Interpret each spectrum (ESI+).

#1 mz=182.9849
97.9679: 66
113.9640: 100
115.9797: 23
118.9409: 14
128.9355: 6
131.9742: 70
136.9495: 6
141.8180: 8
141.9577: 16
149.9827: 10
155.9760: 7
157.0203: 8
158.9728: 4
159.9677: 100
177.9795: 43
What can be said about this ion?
Reads as inorganic or metal-containing ion. (p = 0.80). Elutes at 12.9 min.

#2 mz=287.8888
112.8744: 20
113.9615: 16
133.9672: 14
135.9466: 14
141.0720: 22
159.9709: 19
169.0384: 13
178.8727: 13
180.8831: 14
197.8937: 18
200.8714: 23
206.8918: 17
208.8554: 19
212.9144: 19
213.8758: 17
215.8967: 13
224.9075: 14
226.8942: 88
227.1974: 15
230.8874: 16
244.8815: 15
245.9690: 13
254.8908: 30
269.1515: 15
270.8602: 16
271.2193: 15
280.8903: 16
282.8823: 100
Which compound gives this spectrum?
Reads as inorganic or metal-containing ion. (p = 0.65). Elutes at 12.9 min.

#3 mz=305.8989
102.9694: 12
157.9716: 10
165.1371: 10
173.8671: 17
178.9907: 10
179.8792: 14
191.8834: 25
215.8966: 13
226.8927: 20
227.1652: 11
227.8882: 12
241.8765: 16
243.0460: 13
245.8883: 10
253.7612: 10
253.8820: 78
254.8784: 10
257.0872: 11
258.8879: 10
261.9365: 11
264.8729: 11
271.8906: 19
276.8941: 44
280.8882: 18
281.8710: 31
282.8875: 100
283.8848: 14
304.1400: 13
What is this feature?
Reads as inorganic or metal-containing ion. (p = 0.65). Elutes at 12.9 min.

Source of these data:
Source: Homo sapiens
Acquired on: maXis
Extract: 90% ethanol
Material: feces (swab extract)
Project: AMG 500 09202016
